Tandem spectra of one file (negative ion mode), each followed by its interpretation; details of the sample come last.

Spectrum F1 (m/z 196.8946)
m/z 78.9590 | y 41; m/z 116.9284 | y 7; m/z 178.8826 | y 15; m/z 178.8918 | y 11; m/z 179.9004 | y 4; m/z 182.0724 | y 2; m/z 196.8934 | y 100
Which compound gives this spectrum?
Likely inorganic or metal-containing ion. Eluted at 9.5 min. Collision energy 40.

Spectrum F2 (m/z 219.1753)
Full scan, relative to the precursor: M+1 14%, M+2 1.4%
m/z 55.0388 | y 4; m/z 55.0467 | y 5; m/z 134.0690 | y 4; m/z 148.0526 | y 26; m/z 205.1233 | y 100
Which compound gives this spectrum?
Ion formula probably C15H23O-. Much of the strong signal is not assigned to this ion. Eluted at 9.5 min. Collision energy 40.

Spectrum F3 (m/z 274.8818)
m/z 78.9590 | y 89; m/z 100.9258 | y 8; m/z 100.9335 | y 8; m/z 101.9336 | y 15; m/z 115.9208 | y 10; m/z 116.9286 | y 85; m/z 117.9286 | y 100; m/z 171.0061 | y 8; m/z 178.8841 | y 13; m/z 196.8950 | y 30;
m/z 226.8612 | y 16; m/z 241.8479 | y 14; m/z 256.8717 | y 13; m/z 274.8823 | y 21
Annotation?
Likely inorganic or metal-containing ion. The spectrum may be mixed. Eluted at 9.5 min. Collision energy 40.

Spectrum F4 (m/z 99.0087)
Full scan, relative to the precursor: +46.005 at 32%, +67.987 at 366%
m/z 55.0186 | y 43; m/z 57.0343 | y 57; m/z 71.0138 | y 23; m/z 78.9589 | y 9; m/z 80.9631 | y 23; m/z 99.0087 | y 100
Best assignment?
Ion C4H3O3-, likely [M-H]- of C4H4O3; structure open. Eluted at 9.6 min. Collision energy 40.

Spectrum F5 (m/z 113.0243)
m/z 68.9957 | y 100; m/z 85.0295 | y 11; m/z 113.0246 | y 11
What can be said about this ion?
Ion C5H5O3-, likely [M-H]- of C5H6O3; structure open. Much of the strong signal is not assigned to this ion. The spectrum may be mixed. Eluted at 9.6 min. Collision energy 40.

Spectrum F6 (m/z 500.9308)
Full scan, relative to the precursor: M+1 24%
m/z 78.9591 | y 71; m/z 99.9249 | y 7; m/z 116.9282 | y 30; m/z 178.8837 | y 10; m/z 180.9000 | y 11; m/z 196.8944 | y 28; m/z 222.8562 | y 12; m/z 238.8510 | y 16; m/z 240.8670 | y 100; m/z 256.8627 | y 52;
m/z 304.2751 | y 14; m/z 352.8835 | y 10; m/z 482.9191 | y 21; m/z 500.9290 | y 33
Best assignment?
Likely inorganic or metal-containing ion. Eluted at 9.6 min. Collision energy 40.

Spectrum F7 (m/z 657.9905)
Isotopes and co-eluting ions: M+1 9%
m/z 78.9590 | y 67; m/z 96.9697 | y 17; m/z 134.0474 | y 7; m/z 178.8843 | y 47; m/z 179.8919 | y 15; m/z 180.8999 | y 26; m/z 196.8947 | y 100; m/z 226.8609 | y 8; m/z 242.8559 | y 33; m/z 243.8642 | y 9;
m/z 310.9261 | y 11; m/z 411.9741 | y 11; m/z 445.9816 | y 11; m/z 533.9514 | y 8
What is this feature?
Likely inorganic or metal-containing ion. Eluted at 9.6 min. Collision energy 40.

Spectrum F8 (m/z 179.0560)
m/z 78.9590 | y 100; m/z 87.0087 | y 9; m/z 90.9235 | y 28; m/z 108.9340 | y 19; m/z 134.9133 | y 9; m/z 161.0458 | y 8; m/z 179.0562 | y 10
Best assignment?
Composition C6H11O6-; not identified further. Much of the strong signal is not assigned to this ion. The spectrum may be mixed. Eluted at 9.7 min. Collision energy 40.

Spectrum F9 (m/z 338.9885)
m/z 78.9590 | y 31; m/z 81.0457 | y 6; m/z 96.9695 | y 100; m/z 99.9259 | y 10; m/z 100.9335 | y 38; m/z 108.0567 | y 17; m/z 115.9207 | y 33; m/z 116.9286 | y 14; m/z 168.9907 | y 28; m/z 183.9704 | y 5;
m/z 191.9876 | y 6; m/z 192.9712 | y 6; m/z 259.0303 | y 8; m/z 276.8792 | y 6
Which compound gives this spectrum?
Fragments with one fitting formula: 108.0567 C5H6N3-, 81.0457 C4H5N2-. The spectrum may be mixed. Eluted at 9.7 min. Collision energy 40.

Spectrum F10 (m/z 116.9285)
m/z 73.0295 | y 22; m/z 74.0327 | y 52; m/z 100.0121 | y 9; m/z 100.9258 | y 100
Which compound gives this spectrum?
Likely inorganic or metal-containing ion. The spectrum may be mixed. Eluted at 9.7 min. Collision energy 40.

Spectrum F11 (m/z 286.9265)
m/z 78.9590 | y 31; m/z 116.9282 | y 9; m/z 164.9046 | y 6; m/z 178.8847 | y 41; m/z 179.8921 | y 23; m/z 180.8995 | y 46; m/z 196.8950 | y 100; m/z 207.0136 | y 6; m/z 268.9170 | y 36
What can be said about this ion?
Likely inorganic or metal-containing ion. Eluted at 9.7 min. Collision energy 40.

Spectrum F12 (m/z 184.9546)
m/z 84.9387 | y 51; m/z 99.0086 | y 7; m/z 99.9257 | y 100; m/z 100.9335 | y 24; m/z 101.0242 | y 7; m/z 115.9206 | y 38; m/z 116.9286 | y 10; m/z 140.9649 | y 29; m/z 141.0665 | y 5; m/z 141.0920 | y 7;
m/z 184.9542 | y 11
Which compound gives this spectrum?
Likely inorganic or metal-containing ion. The spectrum may be mixed. Eluted at 9.7 min. Collision energy 40.

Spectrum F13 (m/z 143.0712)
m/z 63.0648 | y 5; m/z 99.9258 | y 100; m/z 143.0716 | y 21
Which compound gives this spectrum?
Ion formula probably C7H11O3-. The spectrum may be mixed. Eluted at 9.7 min. Collision energy 40.

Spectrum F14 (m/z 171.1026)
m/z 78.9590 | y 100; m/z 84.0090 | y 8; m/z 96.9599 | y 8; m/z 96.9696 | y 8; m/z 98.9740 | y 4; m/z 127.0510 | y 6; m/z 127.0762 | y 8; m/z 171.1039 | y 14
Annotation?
Fragments with one fitting formula: 127.0762 C7H11O2-, 127.0510 C5H7N2O2-. The spectrum may be mixed. Eluted at 9.7 min. Collision energy 40.

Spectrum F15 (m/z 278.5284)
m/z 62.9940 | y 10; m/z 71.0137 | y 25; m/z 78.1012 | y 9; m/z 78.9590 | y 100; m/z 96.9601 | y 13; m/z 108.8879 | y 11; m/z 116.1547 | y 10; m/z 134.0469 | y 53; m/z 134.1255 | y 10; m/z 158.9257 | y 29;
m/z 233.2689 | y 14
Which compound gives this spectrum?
Fragments with one fitting formula: 71.0137 C3H3O2-. Eluted at 9.7 min. Collision energy 40.

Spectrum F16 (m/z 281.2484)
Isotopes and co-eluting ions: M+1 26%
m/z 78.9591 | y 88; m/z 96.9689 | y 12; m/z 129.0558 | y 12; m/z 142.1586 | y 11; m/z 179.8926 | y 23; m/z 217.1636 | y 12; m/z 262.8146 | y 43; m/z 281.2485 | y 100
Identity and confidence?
Ion formula probably C18H33O2-. Much of the strong signal is not assigned to this ion. Eluted at 9.7 min. Collision energy 40.

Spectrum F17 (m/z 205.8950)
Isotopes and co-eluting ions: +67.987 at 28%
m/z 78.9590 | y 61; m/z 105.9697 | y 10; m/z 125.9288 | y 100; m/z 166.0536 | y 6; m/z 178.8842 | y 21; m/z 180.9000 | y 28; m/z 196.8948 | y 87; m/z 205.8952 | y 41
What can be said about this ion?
Likely inorganic or metal-containing ion. Eluted at 9.7 min. Collision energy 40.

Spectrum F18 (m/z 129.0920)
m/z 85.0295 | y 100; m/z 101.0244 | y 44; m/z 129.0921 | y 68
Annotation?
Ion C7H13O2-, likely [M-H]- of C7H14O2; structure open. The spectrum may be mixed. Eluted at 9.8 min. Collision energy 40.
Peak formulas, by exact mass: m/z 85.0295 C4H5O2- loss of C3H8; m/z 129.0921 precursor

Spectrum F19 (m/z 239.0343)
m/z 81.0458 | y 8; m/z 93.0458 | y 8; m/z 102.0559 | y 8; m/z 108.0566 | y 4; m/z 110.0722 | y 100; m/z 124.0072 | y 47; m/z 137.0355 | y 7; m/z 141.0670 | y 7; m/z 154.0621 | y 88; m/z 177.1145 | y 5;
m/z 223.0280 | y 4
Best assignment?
Fragments with one fitting formula: 141.0670 C6H9N2O2-, 102.0559 C4H8NO2-, 93.0458 C5H5N2-, 81.0458 C4H5N2-. The spectrum may be mixed. Eluted at 9.8 min. Collision energy 40.

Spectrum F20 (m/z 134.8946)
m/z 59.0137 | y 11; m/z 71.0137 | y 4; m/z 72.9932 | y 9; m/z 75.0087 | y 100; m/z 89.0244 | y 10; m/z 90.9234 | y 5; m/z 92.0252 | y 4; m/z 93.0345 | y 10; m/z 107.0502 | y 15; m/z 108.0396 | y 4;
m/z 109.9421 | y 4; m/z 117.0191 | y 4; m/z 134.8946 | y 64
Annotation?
Unassigned. The spectrum may be mixed. Eluted at 9.8 min. Collision energy 40.

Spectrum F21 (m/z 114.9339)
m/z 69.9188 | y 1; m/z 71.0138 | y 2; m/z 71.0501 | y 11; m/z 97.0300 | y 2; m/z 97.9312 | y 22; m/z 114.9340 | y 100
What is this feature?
Unassigned. The spectrum may be mixed. Eluted at 9.8 min. Collision energy 40.

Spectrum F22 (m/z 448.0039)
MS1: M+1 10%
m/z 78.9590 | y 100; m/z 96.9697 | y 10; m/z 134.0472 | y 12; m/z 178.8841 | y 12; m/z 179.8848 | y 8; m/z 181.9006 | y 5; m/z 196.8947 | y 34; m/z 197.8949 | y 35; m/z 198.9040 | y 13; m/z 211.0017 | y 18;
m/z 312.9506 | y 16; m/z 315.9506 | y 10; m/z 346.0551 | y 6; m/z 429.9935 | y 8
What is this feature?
Likely inorganic or metal-containing ion. Eluted at 9.8 min. Collision energy 40.

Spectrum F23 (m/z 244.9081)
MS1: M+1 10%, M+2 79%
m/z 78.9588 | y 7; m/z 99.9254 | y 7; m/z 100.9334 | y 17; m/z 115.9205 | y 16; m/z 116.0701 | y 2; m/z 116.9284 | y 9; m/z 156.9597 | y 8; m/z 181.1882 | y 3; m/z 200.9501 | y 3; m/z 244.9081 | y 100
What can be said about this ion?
Likely inorganic or metal-containing ion. Eluted at 9.9 min. Collision energy 40.

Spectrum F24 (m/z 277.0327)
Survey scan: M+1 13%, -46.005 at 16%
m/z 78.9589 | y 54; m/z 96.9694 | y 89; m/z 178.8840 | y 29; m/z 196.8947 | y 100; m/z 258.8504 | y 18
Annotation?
Composition C6H14O10P-; not identified further. Much of the strong signal is not assigned to this ion. Eluted at 10.0 min. Collision energy 40.

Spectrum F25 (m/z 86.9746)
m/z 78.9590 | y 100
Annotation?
Likely inorganic or metal-containing ion. The spectrum may be mixed. Eluted at 10.0 min. Collision energy 40.

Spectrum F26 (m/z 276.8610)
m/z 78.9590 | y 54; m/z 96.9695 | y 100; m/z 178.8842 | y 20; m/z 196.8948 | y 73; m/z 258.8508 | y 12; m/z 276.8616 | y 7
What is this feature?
Likely inorganic or metal-containing ion. The spectrum may be mixed. Eluted at 10.0 min. Collision energy 40.

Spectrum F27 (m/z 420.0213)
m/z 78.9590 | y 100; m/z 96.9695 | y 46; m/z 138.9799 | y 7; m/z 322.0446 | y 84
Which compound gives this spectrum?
Precursor loses H3PO4 to 322.0446. Ranked ion formulas (unconfirmed): C9H16N3O12P2- 0.46. Eluted at 10.0 min. Collision energy 40.

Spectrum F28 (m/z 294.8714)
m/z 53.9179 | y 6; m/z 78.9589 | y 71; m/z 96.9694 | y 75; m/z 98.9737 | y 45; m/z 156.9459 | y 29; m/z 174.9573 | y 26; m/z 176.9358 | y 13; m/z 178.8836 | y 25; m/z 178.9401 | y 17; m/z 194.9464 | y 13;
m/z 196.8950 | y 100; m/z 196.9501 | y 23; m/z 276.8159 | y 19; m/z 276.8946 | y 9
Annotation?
Likely inorganic or metal-containing ion. The spectrum may be mixed. Eluted at 10.0 min. Collision energy 40.

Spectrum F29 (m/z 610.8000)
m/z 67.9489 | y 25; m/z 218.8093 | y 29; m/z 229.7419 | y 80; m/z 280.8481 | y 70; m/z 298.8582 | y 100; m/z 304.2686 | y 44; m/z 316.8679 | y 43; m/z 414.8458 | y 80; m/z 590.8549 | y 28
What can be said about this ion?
Likely inorganic or metal-containing ion. Eluted at 10.0 min. Collision energy 40.

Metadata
Acquired on: Thermo Q Exactive HF-X Orbitrap
This injection: run type: pooled QC; method: data-dependent MS/MS, negative mode; material: Brain; chromatography: HILIC; SeQuant ZIC- pHILIC (150 x 2.1mm,5um)
Title: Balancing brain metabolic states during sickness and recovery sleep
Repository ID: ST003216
